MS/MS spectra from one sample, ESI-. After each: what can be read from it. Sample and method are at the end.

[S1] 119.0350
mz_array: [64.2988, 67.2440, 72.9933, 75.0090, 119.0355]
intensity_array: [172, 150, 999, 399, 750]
ann: [null, null, "C2HO3- (C2H6O lost)", "C2H3O3- (C2H4O lost)", "C4H7O4- precursor"]
Annotation: The ion is C4H7O4-. Confidence 1.00. Retention time: 3183 s. Collision energy 37.

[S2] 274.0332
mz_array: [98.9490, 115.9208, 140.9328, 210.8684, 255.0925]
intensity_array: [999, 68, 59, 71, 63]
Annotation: Likely inorganic or metal-containing ion. Confidence 0.65. Retention time: 3192 s. Collision energy 37.

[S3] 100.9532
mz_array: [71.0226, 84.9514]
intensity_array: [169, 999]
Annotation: Likely inorganic or metal-containing ion. Confidence 0.80. The spectrum may be mixed. Retention time: 3210 s. Collision energy 37.

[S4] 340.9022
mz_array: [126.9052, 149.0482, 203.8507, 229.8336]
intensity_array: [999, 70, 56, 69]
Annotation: Likely inorganic or metal-containing ion. Confidence 0.65. Retention time: 3211 s. Collision energy 37.

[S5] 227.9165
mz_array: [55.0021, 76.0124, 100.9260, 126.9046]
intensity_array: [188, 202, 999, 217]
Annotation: Likely inorganic or metal-containing ion. Confidence 0.65. Retention time: 3215 s. Collision energy 37.

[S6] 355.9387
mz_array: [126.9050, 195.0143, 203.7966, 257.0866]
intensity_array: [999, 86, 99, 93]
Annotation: Likely inorganic or metal-containing ion. Confidence 0.65. Retention time: 3216 s. Collision energy 37.

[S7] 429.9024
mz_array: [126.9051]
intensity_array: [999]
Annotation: Likely inorganic or metal-containing ion. Confidence 0.65. Retention time: 3233 s. Collision energy 37.

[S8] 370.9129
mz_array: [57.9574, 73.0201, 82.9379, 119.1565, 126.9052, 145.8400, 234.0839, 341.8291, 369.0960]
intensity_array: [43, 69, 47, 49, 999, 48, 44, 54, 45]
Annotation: Likely inorganic or metal-containing ion. Confidence 0.65. Retention time: 3236 s. Collision energy 37.

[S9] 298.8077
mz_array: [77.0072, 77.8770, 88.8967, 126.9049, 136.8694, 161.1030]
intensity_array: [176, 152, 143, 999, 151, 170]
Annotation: Likely inorganic or metal-containing ion. Confidence 0.65. Retention time: 3245 s. Collision energy 37.

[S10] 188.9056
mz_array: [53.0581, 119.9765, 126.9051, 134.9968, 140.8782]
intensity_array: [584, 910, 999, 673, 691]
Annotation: Likely inorganic or metal-containing ion. Confidence 0.65. Retention time: 3254 s. Collision energy 37.

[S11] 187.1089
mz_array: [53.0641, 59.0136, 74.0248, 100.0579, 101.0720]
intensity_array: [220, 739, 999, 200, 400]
ann: [null, "C2H3O2-", "C2H4NO2-", null, "C4H9N2O- (C4H6O2 lost)"]
Annotation: Likely formula C8H16N2O3 ([M-H]-, ion C8H15N2O3-). Class: Carboxylic acids and derivatives. Confidence 0.90. Retention time: 3255 s. Collision energy 37.

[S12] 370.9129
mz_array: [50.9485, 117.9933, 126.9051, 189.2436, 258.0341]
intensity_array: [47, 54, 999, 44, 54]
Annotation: Likely inorganic or metal-containing ion. Confidence 0.65. Retention time: 3262 s. Collision energy 37.

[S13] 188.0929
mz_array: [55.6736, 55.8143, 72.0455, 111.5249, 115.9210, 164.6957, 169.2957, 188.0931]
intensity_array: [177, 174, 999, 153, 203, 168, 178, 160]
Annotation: The ion is C8H14NO4-. A better scan would help confirm this. Retention time: 3267 s. Collision energy 37.

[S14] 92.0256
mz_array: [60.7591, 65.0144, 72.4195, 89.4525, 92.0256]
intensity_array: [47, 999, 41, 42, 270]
ann: [null, "C3HN2- (HCN lost)", null, null, "C4H2N3- precursor"]
Annotation: Likely formula C4H3N3 ([M-H]-, ion C4H2N3-). A better scan would help confirm this. Confidence 0.93. Retention time: 3280 s. Collision energy 37.
Chance of each structure for C4H3N3 [M-H]-: 0.43 2-(aminomethylidene)propanedinitrile, N#CC(C#N)=CN | 0.04 2-aminobut-2-enedinitrile, N#CC=C(N)C#N | 0.03 1H-pyrazole-4-carbonitrile, N#Cc1cn[nH]c1 | 0.50 not listed

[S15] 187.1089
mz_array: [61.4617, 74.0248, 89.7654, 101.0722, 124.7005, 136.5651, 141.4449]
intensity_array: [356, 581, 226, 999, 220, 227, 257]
ann: [null, "C2H4NO2-", null, "C4H9N2O- (C4H6O2 lost)", null, null, null]
Annotation: Likely formula C8H16N2O3 ([M-H]-, ion C8H15N2O3-). Class: Carboxylic acids and derivatives. Confidence 0.96. Retention time: 3281 s. Collision energy 37.

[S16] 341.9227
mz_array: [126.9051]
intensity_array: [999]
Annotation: Likely inorganic or metal-containing ion. Confidence 0.65. Retention time: 3288 s. Collision energy 37.

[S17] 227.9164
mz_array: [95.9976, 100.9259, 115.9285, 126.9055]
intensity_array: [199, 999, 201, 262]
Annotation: Likely inorganic or metal-containing ion. Confidence 0.65. Retention time: 3293 s. Collision energy 37.

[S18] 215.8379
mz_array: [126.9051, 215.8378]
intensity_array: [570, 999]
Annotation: Likely inorganic or metal-containing ion. Confidence 0.65. Retention time: 3299 s. Collision energy 37.

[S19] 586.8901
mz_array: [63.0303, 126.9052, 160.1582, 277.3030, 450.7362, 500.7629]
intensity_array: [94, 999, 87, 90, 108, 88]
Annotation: Likely inorganic or metal-containing ion. Confidence 0.65. Retention time: 3305 s. Collision energy 37.

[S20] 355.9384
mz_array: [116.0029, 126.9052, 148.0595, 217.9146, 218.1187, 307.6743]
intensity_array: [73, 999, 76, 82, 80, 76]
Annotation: Likely inorganic or metal-containing ion. Confidence 0.65. Retention time: 3310 s. Collision energy 37.

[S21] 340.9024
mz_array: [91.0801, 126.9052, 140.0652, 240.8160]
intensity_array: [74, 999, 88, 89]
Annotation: Likely inorganic or metal-containing ion. Confidence 0.65. Retention time: 3310 s. Collision energy 37.

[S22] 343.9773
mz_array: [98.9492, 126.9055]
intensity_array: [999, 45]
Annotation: Likely inorganic or metal-containing ion. Confidence 0.65. Retention time: 3311 s. Collision energy 37.

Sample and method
Organism or sample type: Mus musculus
Mass spectrometer: Thermo Q Exactive Plus Orbitrap
Run details: genotype: wild type; material: primary hepatocytes; time: 60 min after glutamine; treatment: 5 mM glutamine resupply after glutamine-free medium; chromatography: Other; HILICpak VT50 2D column (150 mm x 2.0 mm, 5 µm particle size, Shodex, Japan)
Study: GLS2KO vs WT mouse hepatocytes
